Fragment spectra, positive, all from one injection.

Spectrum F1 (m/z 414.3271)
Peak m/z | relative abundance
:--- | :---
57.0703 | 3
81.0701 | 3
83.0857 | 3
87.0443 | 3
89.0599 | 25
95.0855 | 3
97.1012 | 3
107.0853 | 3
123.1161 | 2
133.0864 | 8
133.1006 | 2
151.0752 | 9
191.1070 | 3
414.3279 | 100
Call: Small ions: 133.1006 C10H13+, 133.0864 C6H13O3+, 107.0853 C8H11+, 97.1012 C7H13+, 95.0855 C7H11+, 89.0599 C4H9O2+, 87.0443 C4H7O2+, 83.0857 C6H11+, 81.0701 C6H9+, 57.0703 C4H9+. Possible markers: 133.0864 (polyethylene glycol unit), 89.0599 (polyethylene glycol unit). No formula scored well. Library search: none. Observed at 7.7 min.

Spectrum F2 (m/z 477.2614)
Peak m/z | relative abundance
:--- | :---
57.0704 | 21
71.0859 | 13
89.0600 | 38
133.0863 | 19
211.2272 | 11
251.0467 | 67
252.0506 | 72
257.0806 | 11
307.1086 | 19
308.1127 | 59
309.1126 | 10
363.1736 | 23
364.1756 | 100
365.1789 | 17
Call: Small ions: 133.0863 C6H13O3+, 89.0600 C4H9O2+, 71.0859 C5H11+, 57.0704 C4H9+. Possible markers: 133.0863 (polyethylene glycol unit), 89.0600 (polyethylene glycol unit). No formula scored well. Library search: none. Observed at 7.8 min.

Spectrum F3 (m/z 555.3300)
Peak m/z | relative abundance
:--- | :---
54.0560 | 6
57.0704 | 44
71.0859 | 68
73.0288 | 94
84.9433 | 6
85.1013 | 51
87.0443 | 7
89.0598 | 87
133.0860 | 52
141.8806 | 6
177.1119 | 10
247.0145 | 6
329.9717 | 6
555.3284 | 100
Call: Small ions: 133.0860 C6H13O3+, 89.0598 C4H9O2+, 87.0443 C4H7O2+, 85.1013 C6H13+, 73.0288 C3H5O2+, 71.0859 C5H11+, 57.0704 C4H9+. Possible markers: 133.0860 (polyethylene glycol unit), 89.0598 (polyethylene glycol unit). Candidate ion formulas, none certain: C26H52O10P+ (score 0.39, explains 83%); C33H47O7+ (score 0.38, explains 77%). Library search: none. Observed at 7.8 min.

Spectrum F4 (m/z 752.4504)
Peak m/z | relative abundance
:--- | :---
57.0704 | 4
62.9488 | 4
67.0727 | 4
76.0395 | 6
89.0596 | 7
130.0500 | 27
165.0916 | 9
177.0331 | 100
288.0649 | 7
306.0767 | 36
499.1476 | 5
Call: Small ions: 165.0916 C10H13O2+, 130.0500 C5H8NO3+, 89.0596 C4H9O2+, 76.0395 C2H6NO2+. Candidate ion formulas, none certain: C40H67NO10P+ (score 0.34, explains 84%); C47H62NO7+ (score 0.16, explains 84%). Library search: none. Observed at 7.8 min.

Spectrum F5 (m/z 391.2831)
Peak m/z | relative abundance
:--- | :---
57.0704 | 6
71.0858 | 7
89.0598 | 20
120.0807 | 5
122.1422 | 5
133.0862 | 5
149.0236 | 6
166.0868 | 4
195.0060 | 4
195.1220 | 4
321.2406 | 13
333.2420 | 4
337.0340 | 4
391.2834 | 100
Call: Small ions: 133.0862 C6H13O3+, 120.0807 C8H10N+, 89.0598 C4H9O2+, 71.0858 C5H11+, 57.0704 C4H9+. Possible markers: 133.0862 (polyethylene glycol unit), 120.0807 (phenylalanine immonium), 89.0598 (polyethylene glycol unit). No formula scored well. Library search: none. Observed at 7.9 min.

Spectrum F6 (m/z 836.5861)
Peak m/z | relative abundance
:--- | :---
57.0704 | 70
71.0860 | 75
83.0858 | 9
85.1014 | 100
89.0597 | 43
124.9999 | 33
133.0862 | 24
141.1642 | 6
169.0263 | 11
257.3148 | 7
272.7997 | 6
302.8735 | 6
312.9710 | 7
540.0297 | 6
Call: Small ions: 141.1642 C10H21+, 133.0862 C6H13O3+, 89.0597 C4H9O2+, 85.1014 C6H13+, 83.0858 C6H11+, 71.0860 C5H11+, 57.0704 C4H9+. Possible markers: 133.0862 (polyethylene glycol unit), 89.0597 (polyethylene glycol unit). No formula scored well. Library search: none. Observed at 8.3 min.

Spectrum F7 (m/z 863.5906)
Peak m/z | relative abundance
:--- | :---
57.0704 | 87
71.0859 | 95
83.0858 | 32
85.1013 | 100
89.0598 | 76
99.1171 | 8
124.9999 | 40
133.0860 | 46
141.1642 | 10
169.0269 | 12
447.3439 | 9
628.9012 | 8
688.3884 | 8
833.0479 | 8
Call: Small ions: 141.1642 C10H21+, 133.0860 C6H13O3+, 99.1171 C7H15+, 89.0598 C4H9O2+, 85.1013 C6H13+, 83.0858 C6H11+, 71.0859 C5H11+, 57.0704 C4H9+. Possible markers: 133.0860 (polyethylene glycol unit), 89.0598 (polyethylene glycol unit). No formula scored well. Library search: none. Observed at 8.3 min.

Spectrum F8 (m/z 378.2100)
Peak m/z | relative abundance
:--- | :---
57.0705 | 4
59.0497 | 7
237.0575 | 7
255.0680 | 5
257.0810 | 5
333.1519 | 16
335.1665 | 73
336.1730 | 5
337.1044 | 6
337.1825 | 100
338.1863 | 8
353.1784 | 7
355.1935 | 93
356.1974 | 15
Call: Losses from the precursor: C2H7N to 333.1519. Small ions: 59.0497 C3H7O+. No formula scored well. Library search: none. Observed at 8.4 min.

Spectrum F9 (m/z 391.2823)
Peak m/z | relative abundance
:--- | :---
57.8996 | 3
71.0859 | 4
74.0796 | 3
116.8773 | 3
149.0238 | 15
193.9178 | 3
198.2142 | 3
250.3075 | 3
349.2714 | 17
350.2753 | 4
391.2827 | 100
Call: Best ion formula, uncertain: C22H40NaO4+. Observed at 8.4 min.

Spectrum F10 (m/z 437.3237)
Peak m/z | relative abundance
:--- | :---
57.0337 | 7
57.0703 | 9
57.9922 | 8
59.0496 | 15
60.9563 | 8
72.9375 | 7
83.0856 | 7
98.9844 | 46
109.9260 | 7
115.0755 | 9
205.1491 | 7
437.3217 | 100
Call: Small ions: 115.0755 C6H11O2+, 83.0856 C6H11+, 59.0496 C3H7O+, 57.0703 C4H9+, 57.0337 C3H5O+. No formula scored well. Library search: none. Observed at 8.4 min.

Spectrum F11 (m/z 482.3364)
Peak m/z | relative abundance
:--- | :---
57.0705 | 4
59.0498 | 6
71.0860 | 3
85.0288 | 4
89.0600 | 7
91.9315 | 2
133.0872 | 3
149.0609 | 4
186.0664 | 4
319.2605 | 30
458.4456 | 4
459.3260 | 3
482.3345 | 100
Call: Small ions: 89.0600 C4H9O2+, 85.0288 C4H5O2+, 71.0860 C5H11+, 59.0498 C3H7O+, 57.0705 C4H9+. Possible markers: 89.0600 (polyethylene glycol unit). No formula scored well. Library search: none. Observed at 8.5 min.

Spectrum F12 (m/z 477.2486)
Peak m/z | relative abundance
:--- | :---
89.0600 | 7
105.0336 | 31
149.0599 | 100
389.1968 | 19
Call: [M+H]+ of C26H36O8; best candidate, uncertain: O=C(OCCOCCOCCOCCOCCOCCOCc1ccccc1)c1ccccc1. (p = 0.52). Observed at 8.5 min.
Fragment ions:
  389.1968 = C22H29O6+ (loss of C4H8O2)
  149.0599 = C9H9O2+
  105.0336 = C7H5O+
  89.0600 = C4H9O2+

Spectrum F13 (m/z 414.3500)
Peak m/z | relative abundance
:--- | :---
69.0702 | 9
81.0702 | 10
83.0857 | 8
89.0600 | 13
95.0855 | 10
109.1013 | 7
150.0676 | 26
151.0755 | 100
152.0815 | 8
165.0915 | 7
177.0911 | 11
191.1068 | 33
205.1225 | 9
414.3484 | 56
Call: Small ions: 109.1013 C8H13+, 95.0855 C7H11+, 89.0600 C4H9O2+, 83.0857 C6H11+, 81.0702 C6H9+, 69.0702 C5H9+. No formula scored well. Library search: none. Observed at 8.5 min.

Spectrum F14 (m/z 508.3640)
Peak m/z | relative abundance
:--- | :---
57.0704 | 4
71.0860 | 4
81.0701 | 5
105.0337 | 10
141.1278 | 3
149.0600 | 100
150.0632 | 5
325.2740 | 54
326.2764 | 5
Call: Candidate ion formulas, none certain: C29H50NO6+ (score 0.88, explains 89%). The first would be C29H49NO6 as [M+H]+. Under C29H50NO6+: peaks explained: 325.2740 C20H37O3+, 149.0600 C9H9O2+, 105.0337 C7H5O+, 81.0701 C6H9+, 71.0860 C5H11+, 57.0704 C4H9+. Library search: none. Observed at 8.5 min.

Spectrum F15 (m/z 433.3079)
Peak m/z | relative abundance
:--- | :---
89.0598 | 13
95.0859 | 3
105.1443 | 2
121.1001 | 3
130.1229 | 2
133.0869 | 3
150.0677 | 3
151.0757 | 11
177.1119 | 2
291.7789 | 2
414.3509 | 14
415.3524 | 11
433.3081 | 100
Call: Best ion formula, uncertain: C28H42NaO2+. Observed at 8.5 min.

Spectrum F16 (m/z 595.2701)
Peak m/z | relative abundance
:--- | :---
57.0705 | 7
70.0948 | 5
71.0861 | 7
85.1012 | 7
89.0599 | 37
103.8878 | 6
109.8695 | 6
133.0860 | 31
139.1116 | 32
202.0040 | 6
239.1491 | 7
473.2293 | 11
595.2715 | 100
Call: Small ions: 133.0860 C6H13O3+, 89.0599 C4H9O2+, 85.1012 C6H13+, 71.0861 C5H11+, 57.0705 C4H9+. Possible markers: 133.0860 (polyethylene glycol unit), 89.0599 (polyethylene glycol unit). No formula scored well. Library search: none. Observed at 8.6 min.

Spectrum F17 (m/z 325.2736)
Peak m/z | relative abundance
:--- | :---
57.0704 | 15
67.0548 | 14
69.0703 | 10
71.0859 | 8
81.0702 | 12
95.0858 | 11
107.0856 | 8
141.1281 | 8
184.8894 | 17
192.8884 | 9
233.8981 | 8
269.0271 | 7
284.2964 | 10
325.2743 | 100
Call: Best ion formula, uncertain: C20H37O3+. (p = 0.79). Observed at 8.6 min.
Fragment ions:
  325.2743 = C20H37O3+ precursor
  141.1281 = C9H17O+
  107.0856 = C8H11+
  95.0858 = C7H11+
  81.0702 = C6H9+
  71.0859 = C5H11+
  69.0703 = C5H9+
  67.0548 = C5H7+
  57.0704 = C4H9+

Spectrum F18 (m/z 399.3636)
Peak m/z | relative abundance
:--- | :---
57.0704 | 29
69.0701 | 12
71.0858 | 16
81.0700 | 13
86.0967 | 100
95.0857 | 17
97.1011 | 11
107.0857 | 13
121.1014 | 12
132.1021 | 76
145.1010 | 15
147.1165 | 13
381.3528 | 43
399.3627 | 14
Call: Losses from the precursor: H2O to 381.3528. Small ions: 147.1165 C11H15+, 145.1010 C11H13+, 132.1021 C6H14NO2+, 121.1014 C9H13+, 107.0857 C8H11+, 97.1011 C7H13+, 95.0857 C7H11+, 86.0967 C5H12N+, 81.0700 C6H9+, 71.0858 C5H11+, 69.0701 C5H9+, 57.0704 C4H9+. Possible markers: 86.0967 (leucine or isoleucine immonium). No formula scored well. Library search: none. Observed at 8.8 min.

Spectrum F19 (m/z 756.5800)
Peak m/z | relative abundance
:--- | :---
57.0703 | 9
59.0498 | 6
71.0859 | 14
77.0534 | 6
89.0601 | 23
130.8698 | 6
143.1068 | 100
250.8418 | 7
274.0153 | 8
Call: Small ions: 143.1068 C8H15O2+, 89.0601 C4H9O2+, 71.0859 C5H11+, 59.0498 C3H7O+, 57.0703 C4H9+. Possible markers: 89.0601 (polyethylene glycol unit). No formula scored well. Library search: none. Observed at 8.8 min.

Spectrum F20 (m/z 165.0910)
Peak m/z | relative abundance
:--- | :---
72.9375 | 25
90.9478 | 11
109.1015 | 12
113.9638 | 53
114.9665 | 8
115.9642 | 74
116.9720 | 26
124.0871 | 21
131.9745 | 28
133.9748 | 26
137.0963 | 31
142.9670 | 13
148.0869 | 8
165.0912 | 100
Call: Best ion formula, uncertain: C10H13O2+. Much of the strong signal is not assigned to this ion. Observed at 8.8 min.

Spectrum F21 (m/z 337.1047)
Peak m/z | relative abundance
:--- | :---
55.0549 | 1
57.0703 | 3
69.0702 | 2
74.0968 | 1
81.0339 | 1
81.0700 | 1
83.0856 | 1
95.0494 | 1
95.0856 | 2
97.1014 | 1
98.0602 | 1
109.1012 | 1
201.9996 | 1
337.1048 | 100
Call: Best ion formula, uncertain: C18H18NaO5+. (p = 0.60). Observed at 8.9 min.
Fragment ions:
  337.1048 = C18H18NaO5+ precursor
  109.1012 = C8H13+
  97.1014 = C7H13+
  95.0856 = C7H11+
  95.0494 = C6H7O+
  83.0856 = C6H11+
  81.0700 = C6H9+
  81.0339 = C5H5O+
  69.0702 = C5H9+
  57.0703 = C4H9+
  55.0549 = C4H7+

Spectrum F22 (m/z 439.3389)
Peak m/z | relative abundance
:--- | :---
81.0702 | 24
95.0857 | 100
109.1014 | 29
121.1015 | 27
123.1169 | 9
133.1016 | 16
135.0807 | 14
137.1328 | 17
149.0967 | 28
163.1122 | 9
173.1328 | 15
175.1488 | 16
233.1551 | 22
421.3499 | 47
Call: Small ions: 173.1328 C13H17+, 163.1122 C11H15O+, 149.0967 C10H13O+, 137.1328 C10H17+, 135.0807 C9H11O+, 133.1016 C10H13+, 123.1169 C9H15+, 121.1015 C9H13+, 109.1014 C8H13+, 95.0857 C7H11+, 81.0702 C6H9+. No formula scored well. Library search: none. Observed at 8.9 min.

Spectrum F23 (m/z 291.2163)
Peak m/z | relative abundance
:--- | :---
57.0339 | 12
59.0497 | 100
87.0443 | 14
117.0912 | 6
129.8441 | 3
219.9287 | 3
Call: Best ion formula, uncertain: C15H31O5+. (p = 0.85). Observed at 9.2 min.
Fragment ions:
  117.0912 = C6H13O2+
  87.0443 = C4H7O2+
  59.0497 = C3H7O+
  57.0339 = C3H5O+

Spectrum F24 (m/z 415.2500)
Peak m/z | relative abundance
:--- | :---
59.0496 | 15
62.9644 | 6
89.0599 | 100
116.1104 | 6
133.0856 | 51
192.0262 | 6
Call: Small ions: 89.0599 C4H9O2+, 59.0496 C3H7O+. Possible markers: 89.0599 (polyethylene glycol unit). No formula scored well. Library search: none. Observed at 9.2 min.

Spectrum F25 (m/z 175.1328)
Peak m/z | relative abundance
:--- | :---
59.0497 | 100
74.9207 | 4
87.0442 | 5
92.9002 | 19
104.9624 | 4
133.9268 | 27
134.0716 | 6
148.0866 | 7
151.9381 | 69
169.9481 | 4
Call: Likely formula C9H18O3 ([M+H]+, ion C9H19O3+). Observed at 9.4 min.

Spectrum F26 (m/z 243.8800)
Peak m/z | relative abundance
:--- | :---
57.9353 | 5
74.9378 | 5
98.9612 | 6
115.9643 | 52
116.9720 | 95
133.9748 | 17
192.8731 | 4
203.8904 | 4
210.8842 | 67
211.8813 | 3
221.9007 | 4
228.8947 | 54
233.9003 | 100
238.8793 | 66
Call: Reads as inorganic or metal-containing ion. (p = 0.80). Observed at 9.6 min.

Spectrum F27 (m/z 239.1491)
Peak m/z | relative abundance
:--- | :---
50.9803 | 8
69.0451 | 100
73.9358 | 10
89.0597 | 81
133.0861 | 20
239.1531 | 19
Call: Small ions: 133.0861 C6H13O3+, 89.0597 C4H9O2+, 69.0451 C3H5N2+. Possible markers: 133.0861 (polyethylene glycol unit), 89.0597 (polyethylene glycol unit). No formula scored well. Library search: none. Observed at 11.8 min.

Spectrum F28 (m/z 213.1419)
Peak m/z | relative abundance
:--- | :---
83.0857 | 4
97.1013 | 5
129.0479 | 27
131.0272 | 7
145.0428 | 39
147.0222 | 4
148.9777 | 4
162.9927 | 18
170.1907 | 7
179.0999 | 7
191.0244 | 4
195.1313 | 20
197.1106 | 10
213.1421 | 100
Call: Losses from the precursor: H2O to 195.1313. Small ions: 97.1013 C7H13+, 83.0857 C6H11+. No formula scored well. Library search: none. Observed at 11.8 min.

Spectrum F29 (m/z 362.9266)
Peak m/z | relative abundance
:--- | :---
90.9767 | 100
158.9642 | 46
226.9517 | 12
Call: Probably not a sample metabolite as such: salt cluster ion, C5H5O10Na6+. (p = 0.94). Observed at 11.8 min.

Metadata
Sample origin: Homo sapiens
Acquired on: Q Exactive
Study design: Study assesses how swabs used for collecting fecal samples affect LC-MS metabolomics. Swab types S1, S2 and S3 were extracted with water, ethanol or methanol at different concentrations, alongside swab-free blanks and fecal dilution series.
Preparation in this study: Swabs extracted with 100% water, 50% or 90% ethanol, or 50% or 90% methanol; C18 reversed-phase UHPLC, Q Exactive, positive mode LC-MS/MS.
Extract: 100% water
Swab type: S2
Material: feces
Method: C18 RP-UHPLC Q Exactive positive
Dataset: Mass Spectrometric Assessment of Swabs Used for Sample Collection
